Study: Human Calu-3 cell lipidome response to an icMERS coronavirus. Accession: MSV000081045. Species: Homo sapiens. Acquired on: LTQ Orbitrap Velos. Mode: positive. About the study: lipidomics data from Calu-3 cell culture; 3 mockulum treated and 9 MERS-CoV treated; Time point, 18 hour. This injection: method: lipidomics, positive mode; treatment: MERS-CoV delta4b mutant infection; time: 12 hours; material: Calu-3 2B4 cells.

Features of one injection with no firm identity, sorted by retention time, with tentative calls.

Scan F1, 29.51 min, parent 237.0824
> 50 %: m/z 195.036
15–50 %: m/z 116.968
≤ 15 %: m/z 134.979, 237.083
Reads as calcium adduct ion (CaC8H21O3S+).

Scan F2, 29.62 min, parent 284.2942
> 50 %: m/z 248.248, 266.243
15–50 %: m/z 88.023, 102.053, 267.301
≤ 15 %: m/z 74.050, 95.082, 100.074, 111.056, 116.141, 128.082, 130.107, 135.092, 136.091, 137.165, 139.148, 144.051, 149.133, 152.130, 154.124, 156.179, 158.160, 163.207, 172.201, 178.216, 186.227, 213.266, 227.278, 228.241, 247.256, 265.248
Best ion formula, uncertain: C18H38NO+. Some main peaks are unassigned, so the spectrum may be mixed.

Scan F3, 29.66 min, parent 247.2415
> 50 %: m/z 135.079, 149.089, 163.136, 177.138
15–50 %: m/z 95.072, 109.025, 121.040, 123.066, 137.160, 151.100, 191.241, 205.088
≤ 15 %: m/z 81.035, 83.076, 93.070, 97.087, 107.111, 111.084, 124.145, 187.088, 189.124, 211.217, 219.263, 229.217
Ion formula C18H31+; adduct and structure open. A better scan would help confirm this. Some main peaks are unassigned, so the spectrum may be mixed.

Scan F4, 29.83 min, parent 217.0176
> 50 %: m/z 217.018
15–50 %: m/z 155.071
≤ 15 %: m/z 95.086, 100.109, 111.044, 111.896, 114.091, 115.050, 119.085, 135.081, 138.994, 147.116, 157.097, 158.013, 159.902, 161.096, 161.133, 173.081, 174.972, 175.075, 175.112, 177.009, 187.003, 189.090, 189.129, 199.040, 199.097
Small ions: 111.044 C6H7O2+.

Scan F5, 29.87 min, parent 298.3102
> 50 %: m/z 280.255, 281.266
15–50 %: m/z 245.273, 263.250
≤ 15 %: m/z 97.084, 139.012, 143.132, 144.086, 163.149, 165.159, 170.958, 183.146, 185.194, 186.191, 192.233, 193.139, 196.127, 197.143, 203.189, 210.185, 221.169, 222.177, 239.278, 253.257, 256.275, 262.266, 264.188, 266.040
Best ion formula, uncertain: C19H40NO+. Some main peaks are unassigned, so the spectrum may be mixed.

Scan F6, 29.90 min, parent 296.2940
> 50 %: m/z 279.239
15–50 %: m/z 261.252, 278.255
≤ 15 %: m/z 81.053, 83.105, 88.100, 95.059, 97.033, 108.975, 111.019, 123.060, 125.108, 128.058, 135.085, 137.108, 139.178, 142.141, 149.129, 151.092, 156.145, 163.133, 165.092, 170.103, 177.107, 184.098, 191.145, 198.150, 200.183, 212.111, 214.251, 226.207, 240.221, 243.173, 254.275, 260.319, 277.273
Best ion formula, uncertain: C19H38NO+. A better scan would help confirm this. Some main peaks are unassigned, so the spectrum may be mixed.

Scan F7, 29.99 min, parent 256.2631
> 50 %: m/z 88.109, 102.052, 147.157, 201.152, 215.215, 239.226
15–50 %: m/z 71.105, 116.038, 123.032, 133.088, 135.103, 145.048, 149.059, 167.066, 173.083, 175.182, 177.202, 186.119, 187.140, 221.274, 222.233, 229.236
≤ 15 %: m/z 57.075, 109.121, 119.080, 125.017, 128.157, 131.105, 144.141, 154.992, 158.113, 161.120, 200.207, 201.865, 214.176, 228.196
Best ion formula, uncertain: C16H34NO+. A better scan would help confirm this. Some main peaks are unassigned, so the spectrum may be mixed.

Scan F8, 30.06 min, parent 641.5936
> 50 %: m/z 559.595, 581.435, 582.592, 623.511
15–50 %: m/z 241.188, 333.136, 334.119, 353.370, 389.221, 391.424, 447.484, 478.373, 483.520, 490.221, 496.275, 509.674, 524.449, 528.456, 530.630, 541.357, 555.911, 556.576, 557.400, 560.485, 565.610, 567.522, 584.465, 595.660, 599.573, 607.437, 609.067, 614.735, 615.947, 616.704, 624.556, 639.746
Ion formula C40H78N2NaO2+; adduct and structure open. Another ion of the same compound would help confirm this. Some main peaks are unassigned, so the spectrum may be mixed.

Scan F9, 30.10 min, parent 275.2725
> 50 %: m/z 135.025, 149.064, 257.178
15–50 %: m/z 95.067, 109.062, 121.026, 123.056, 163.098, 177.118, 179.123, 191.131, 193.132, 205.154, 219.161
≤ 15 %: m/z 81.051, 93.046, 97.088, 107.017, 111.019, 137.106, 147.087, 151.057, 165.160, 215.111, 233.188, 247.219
Ion formula C20H35+; adduct and structure open. A better scan would help confirm this. Some main peaks are unassigned, so the spectrum may be mixed.

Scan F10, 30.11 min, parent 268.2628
> 50 %: m/z 268.264 [C17H34NO+ (precursor)]
15–50 %: m/z 233.227 [C17H29+ loss of H2O + NH3], 251.237 [C17H31O+ loss of NH3]
≤ 15 %: m/z 93.070 [C7H9+ loss of C10H25NO], 95.085 [C7H11+ loss of C10H23NO], 97.065 [C6H9O+ loss of C11H25N], 97.101 [C7H13+ loss of C10H21NO], 100.076 [C5H10NO+ loss of C12H24], 107.085 [C8H11+ loss of C9H23NO], 109.101 [C8H13+ loss of C9H21NO], 111.080 [C7H11O+ loss of C10H23N], 111.117 [C8H15+ loss of C9H19NO], 114.091 [C6H12NO+ loss of C11H22], 121.101 [C9H13+ loss of C8H21NO], 123.117 [C9H15+ loss of C8H19NO], 125.096 [C8H13O+ loss of C9H21N], 125.133 [C9H17+ loss of C8H17NO], 128.107 [C7H14NO+ loss of C10H20], 135.117 [C10H15+ loss of C7H19NO], 137.133 [C10H17+ loss of C7H17NO], 139.112 [C9H15O+ loss of C8H19N], 142.123 [C8H16NO+ loss of C9H18], 149.133, 151.148 [C11H19+ loss of C6H15NO], 153.128 [C10H17O+ loss of C7H17N], 156.139 [C9H18NO+ loss of C8H16], 163.148, 167.143 [C11H19O+ loss of C6H15N], 170.154 [C10H20NO+ loss of C7H14], 177.164, 181.159 [C12H21O+ loss of C5H13N], 184.170 [C11H22NO+ loss of C6H12], 191.180 [C14H23+ loss of C3H11NO], 195.175 [C13H23O+ loss of C4H11N], 198.186 [C12H24NO+ loss of C5H10], 212.201 [C13H26NO+ loss of C4H8]
Probably FA 17:1 amide, C17H33NO, as [M+H]+.

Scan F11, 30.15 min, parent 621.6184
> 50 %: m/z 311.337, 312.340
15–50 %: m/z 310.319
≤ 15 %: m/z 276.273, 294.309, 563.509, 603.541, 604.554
Best ion formula, uncertain: C40H79N2O2+. The selected precursor is its M+2 isotope peak.

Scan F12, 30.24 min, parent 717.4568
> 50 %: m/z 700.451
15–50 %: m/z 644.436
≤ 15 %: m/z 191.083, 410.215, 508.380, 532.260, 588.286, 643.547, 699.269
Best ion formula, uncertain: C42H61N4O6+. A better scan would help confirm this.

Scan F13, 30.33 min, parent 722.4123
> 50 %: m/z 532.304 [C31H43NNaO5+ loss of C11H14N2O]
15–50 %: m/z 533.300
≤ 15 %: m/z 213.023
[M+Na]+ of C42H57N3O6; best candidate, uncertain: Antioxidant TH-1790, Cc1cc(C(C)(C)C)c(O)c(C)c1Cn1c(=O)n(Cc2c(C)cc(C(C)(C)C)c(O)c2C)c(=O)n(Cc2c(C)cc(C(C)(C)C)c(O)c2C)c1=O. Likely class: Benzene and substituted derivatives. A better scan would help confirm this.
Ranked candidates for C42H57N3O6 [M+Na]+: Antioxidant TH-1790, Cc1cc(C(C)(C)C)c(O)c(C)c1Cn1c(=O)n(Cc2c(C)cc(C(C)(C)C)c(O)c2C)c(=O)n(Cc2c(C)cc(C(C)(C)C)c(O)c2C)c1=O: 53%; CCc1cc(Cn2c(=O)n(Cc3cc(CC)c(O)c(C(C)(C)C)c3)c(=O)n(Cc3cc(CC)c(O)c(C(C)(C)C)c3)c2=O)cc(C(C)(C)C)c1O: 3%; CC(C)c1cc(Cn2c(=O)n(Cc3cc(C(C)C)c(O)c(C(C)C)c3)c(=O)n(Cc3cc(C(C)C)c(O)c(C(C)C)c3)c2=O)cc(C(C)C)c1O: 3%; other: 41%

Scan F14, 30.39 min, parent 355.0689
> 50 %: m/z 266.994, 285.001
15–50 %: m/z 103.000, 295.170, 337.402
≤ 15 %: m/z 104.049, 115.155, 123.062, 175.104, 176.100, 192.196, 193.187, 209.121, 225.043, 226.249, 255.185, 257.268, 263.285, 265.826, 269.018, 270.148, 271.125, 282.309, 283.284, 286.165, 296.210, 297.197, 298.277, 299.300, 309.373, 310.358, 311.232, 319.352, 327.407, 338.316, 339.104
Reads as siloxane background ion. A better scan would help confirm this.

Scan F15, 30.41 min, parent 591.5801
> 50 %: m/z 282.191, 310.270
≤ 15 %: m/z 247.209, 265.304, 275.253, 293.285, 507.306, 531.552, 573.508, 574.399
Best ion formula, uncertain: C38H75N2O2+. A better scan would help confirm this. Some main peaks are unassigned, so the spectrum may be mixed.

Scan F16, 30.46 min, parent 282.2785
> 50 %: m/z 282.279 [C18H36NO+ (precursor)]
15–50 %: m/z 247.242 [C18H31+ loss of H2O + NH3], 265.253 [C18H33O+ loss of NH3]
≤ 15 %: m/z 95.085 [C7H11+ loss of C11H25NO], 97.065 [C6H9O+ loss of C12H27N], 97.101 [C7H13+ loss of C11H23NO], 100.076 [C5H10NO+ loss of C13H26], 107.085 [C8H11+ loss of C10H25NO], 109.101 [C8H13+ loss of C10H23NO], 111.080 [C7H11O+ loss of C11H25N], 111.117 [C8H15+ loss of C10H21NO], 114.091 [C6H12NO+ loss of C12H24], 121.101 [C9H13+ loss of C9H23NO], 123.117 [C9H15+ loss of C9H21NO], 125.096 [C8H13O+ loss of C10H23N], 125.133 [C9H17+ loss of C9H19NO], 128.107 [C7H14NO+ loss of C11H22], 135.117 [C10H15+ loss of C8H21NO], 137.133 [C10H17+ loss of C8H19NO], 139.112 [C9H15O+ loss of C9H21N], 142.123 [C8H16NO+ loss of C10H20], 149.133 [C11H17+ loss of C7H19NO], 151.148 [C11H19+ loss of C7H17NO], 153.128 [C10H17O+ loss of C8H19N], 156.139 [C9H18NO+ loss of C9H18], 163.148, 165.164 [C12H21+ loss of C6H15NO], 167.143 [C11H19O+ loss of C7H17N], 170.154 [C10H20NO+ loss of C8H16], 177.164, 181.159 [C12H21O+ loss of C6H15N], 184.170 [C11H22NO+ loss of C7H14], 191.180, 198.186 [C12H24NO+ loss of C6H12], 212.201 [C13H26NO+ loss of C5H10], 226.217 [C14H28NO+ loss of C4H8]
A weak lead: FA 18:1 amide, C18H35NO, [M+H]+.
